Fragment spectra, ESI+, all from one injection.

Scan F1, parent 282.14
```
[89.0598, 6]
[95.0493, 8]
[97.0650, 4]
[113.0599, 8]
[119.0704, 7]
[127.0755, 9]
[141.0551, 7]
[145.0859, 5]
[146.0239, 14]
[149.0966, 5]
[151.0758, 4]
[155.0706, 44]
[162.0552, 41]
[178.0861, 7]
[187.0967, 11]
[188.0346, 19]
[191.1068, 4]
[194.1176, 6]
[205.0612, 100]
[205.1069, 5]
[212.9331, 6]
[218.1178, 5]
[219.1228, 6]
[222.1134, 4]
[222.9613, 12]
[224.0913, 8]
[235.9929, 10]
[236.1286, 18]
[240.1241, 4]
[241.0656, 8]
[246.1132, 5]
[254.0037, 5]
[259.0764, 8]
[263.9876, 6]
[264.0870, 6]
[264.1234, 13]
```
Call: Unknown. Elutes at 3.5 min.

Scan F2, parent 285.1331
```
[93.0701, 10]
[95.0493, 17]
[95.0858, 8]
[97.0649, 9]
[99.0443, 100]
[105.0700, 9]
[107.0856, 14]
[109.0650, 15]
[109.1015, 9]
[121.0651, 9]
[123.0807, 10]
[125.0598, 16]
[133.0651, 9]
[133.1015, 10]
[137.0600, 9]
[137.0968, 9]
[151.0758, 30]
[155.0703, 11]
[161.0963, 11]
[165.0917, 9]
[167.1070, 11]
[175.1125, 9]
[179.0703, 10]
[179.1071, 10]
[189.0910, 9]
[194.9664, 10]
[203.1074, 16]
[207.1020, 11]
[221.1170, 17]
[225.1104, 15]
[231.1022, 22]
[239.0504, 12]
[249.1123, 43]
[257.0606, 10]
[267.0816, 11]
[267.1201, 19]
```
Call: Fragments with one fitting formula: 165.0917 C10H13O2+, 137.0968 C9H13O+, 133.1015 C10H13+, 125.0598 C7H9O2+, 123.0807 C8H11O+, 121.0651 C8H9O+, 109.1015 C8H13+, 109.0650 C7H9O+, 107.0856 C8H11+, 105.0700 C8H9+, 99.0443 C5H7O2+, 97.0649 C6H9O+, 95.0858 C7H11+, 95.0493 C6H7O+, 93.0701 C7H9+. Elutes at 3.7 min.

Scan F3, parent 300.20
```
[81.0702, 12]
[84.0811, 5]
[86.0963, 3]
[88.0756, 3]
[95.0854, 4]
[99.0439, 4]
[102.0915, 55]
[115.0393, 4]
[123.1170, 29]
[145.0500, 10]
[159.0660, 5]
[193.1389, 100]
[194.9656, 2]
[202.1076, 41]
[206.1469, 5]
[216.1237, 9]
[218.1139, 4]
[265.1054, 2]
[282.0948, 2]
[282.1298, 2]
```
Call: Fragments with one fitting formula: 123.1170 C9H15+, 102.0915 C5H12NO+, 84.0811 C5H10N+, 81.0702 C6H9+. Elutes at 3.9 min.

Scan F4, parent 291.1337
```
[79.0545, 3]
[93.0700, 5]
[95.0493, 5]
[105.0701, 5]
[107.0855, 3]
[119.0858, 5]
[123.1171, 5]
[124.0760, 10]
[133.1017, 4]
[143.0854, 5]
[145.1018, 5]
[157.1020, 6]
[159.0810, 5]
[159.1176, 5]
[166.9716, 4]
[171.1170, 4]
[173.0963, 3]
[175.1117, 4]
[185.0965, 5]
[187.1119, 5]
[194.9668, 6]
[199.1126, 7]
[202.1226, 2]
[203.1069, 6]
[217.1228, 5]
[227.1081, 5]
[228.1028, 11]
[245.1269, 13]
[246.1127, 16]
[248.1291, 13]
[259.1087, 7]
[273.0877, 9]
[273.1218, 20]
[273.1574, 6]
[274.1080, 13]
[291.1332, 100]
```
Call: Fragments with one fitting formula: 159.1176 C12H15+, 157.1020 C12H13+, 145.1018 C11H13+, 143.0854 C11H11+, 133.1017 C10H13+, 124.0760 C7H10NO+, 123.1171 C9H15+, 119.0858 C9H11+, 107.0855 C8H11+, 105.0701 C8H9+, 95.0493 C6H7O+, 93.0700 C7H9+, 79.0545 C6H7+. Elutes at 4.0 min.

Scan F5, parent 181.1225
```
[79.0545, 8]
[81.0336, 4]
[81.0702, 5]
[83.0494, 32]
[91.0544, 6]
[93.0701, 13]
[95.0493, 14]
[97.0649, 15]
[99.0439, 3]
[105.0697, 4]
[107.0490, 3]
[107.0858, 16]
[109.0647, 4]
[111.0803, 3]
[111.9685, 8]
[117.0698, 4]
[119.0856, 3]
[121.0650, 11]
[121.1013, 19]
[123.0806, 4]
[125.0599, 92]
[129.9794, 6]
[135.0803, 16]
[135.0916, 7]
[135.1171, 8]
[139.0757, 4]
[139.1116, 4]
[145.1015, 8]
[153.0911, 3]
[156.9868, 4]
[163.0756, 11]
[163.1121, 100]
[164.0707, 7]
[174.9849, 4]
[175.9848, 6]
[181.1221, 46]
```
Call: Fragments with one fitting formula: 163.1121 C11H15O+, 135.1171 C10H15+, 135.0916 C8H11N2+, 125.0599 C7H9O2+, 121.1013 C9H13+, 121.0650 C8H9O+, 107.0858 C8H11+, 97.0649 C6H9O+, 95.0493 C6H7O+, 93.0701 C7H9+, 91.0544 C7H7+, 83.0494 C5H7O+, 79.0545 C6H7+. Elutes at 4.2 min.

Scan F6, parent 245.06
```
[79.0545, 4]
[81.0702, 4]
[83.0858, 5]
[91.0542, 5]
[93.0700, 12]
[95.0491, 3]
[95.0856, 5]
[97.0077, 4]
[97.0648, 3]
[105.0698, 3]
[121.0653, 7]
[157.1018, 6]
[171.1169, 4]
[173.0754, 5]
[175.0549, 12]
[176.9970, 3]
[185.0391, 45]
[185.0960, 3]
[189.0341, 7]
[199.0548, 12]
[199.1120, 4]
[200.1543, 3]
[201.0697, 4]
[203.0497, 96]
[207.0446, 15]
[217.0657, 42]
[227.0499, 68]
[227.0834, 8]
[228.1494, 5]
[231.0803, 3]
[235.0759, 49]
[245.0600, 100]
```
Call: Fragments with one fitting formula: 121.0653 C8H9O+, 95.0856 C7H11+, 93.0700 C7H9+, 91.0542 C7H7+, 83.0858 C6H11+. Elutes at 4.3 min.

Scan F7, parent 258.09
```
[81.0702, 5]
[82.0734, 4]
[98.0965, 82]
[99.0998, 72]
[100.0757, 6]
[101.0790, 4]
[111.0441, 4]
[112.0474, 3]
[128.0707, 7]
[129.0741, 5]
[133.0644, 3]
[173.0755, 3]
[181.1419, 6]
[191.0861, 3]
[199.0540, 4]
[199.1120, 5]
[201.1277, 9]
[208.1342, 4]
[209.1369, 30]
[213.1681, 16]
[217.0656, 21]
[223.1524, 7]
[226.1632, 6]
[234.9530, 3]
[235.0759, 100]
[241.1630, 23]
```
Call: Fragments with one fitting formula: 98.0965 C6H12N+, 81.0702 C6H9+. Elutes at 4.4 min.

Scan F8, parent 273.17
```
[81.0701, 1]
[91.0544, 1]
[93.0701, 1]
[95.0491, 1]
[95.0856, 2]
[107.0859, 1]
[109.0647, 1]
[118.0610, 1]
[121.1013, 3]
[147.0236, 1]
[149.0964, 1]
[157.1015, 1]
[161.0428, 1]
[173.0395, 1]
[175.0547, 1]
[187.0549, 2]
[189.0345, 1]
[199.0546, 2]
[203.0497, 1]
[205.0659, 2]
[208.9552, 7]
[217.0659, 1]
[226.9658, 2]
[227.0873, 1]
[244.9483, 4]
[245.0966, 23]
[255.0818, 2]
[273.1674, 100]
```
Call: Fragments with one fitting formula: 121.1013 C9H13+, 95.0856 C7H11+, 93.0701 C7H9+. Elutes at 4.5 min.

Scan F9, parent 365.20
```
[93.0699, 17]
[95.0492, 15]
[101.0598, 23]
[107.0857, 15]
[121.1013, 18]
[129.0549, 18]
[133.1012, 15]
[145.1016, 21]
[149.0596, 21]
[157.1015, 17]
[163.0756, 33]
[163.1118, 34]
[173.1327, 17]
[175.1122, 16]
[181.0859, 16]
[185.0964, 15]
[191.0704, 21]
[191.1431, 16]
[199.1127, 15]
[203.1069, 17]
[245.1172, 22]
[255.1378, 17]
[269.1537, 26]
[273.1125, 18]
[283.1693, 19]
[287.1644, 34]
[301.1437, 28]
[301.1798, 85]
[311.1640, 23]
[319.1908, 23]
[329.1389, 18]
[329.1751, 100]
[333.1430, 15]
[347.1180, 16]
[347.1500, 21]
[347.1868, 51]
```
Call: Fragments with one fitting formula: 173.1327 C13H17+, 157.1015 C12H13+, 145.1016 C11H13+, 133.1012 C10H13+, 129.0549 C6H9O3+, 121.1013 C9H13+, 107.0857 C8H11+, 101.0598 C5H9O2+, 95.0492 C6H7O+, 93.0699 C7H9+. Elutes at 4.6 min.

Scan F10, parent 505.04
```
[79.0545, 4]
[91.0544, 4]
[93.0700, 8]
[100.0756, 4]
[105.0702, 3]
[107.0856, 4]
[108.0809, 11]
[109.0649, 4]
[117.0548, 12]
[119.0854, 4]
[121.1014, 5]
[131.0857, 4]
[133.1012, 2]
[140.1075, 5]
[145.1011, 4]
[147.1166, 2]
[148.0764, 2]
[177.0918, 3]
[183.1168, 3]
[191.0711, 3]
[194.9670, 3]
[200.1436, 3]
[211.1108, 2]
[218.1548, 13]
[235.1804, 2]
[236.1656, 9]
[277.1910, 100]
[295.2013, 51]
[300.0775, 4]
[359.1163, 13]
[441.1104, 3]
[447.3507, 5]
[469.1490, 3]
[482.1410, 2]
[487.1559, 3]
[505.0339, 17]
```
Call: Fragments with one fitting formula: 117.0548 C5H9O3+, 108.0809 C7H10N+, 93.0700 C7H9+. Elutes at 4.8 min.

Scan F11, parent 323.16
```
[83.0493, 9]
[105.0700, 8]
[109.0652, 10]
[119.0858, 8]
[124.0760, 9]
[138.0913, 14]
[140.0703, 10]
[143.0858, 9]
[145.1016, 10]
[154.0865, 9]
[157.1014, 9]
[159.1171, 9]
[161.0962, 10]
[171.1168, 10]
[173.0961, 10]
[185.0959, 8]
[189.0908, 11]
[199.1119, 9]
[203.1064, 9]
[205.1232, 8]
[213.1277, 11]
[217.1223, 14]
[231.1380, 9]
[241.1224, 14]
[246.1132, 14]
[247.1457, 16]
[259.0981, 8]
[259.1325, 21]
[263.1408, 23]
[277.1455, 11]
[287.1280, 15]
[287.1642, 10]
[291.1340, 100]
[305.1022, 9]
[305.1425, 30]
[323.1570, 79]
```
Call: Fragments with one fitting formula: 171.1168 C13H15+, 159.1171 C12H15+, 157.1014 C12H13+, 154.0865 C8H12NO2+, 145.1016 C11H13+, 143.0858 C11H11+, 124.0760 C7H10NO+, 119.0858 C9H11+, 109.0652 C7H9O+, 105.0700 C8H9+, 83.0493 C5H7O+. Elutes at 4.9 min.

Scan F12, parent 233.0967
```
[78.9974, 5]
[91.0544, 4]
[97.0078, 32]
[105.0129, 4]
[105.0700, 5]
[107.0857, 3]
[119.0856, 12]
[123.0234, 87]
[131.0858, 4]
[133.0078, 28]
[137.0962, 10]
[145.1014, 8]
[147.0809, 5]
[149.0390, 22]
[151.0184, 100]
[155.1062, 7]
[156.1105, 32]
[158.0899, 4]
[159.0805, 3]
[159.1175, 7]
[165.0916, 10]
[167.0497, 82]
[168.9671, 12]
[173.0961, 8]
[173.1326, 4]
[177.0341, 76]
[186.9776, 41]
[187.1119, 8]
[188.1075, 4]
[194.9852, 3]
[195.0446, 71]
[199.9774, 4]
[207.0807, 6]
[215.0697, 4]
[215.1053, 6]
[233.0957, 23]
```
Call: Fragments with one fitting formula: 159.1175 C12H15+, 137.0962 C9H13O+. Elutes at 4.9 min.

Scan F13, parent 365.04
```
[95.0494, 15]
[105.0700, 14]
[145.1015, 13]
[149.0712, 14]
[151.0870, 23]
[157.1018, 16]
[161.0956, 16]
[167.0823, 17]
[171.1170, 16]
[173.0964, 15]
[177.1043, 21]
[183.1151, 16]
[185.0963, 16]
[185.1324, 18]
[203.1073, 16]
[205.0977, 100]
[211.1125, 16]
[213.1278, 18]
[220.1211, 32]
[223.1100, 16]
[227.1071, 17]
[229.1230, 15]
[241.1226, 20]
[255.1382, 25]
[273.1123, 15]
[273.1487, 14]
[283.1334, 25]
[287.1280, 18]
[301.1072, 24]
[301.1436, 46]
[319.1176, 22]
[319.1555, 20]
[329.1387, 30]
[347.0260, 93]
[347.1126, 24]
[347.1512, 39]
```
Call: Fragments with one fitting formula: 157.1018 C12H13+, 151.0870 C8H11N2O+, 145.1015 C11H13+, 105.0700 C8H9+, 95.0494 C6H7O+. Elutes at 4.9 min.

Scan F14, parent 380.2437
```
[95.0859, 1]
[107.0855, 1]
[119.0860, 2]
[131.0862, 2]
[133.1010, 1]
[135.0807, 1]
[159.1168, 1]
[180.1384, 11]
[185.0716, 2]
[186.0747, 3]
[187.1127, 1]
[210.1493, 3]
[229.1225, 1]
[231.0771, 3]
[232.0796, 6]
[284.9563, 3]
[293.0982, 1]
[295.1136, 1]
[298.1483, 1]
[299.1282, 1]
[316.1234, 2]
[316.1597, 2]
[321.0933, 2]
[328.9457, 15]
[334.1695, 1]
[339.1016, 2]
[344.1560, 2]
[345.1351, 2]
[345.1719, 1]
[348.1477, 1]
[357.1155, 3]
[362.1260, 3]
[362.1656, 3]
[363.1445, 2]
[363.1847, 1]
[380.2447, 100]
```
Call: Fragments with one fitting formula: 159.1168 C12H15+, 135.0807 C9H11O+, 133.1010 C10H13+, 131.0862 C10H11+, 119.0860 C9H11+, 107.0855 C8H11+, 95.0859 C7H11+. Elutes at 4.9 min.

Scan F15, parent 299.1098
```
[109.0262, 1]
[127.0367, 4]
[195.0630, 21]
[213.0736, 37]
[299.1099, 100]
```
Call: Unassigned. Elutes at 5.0 min.

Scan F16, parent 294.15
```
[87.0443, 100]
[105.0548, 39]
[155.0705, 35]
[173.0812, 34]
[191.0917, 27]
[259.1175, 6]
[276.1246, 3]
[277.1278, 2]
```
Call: Fragments with one fitting formula: 105.0548 C4H9O3+, 87.0443 C4H7O2+. Elutes at 5.0 min.

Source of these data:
Study organism: Pseudonitzschia
Mass spectrometer: Q-Exactive
Sample metadata: setting: coastal seawater site; material: coastal seawater dissolved organic matter; extract: unfiltered
Study: Pseudonitzschia Metabolomes
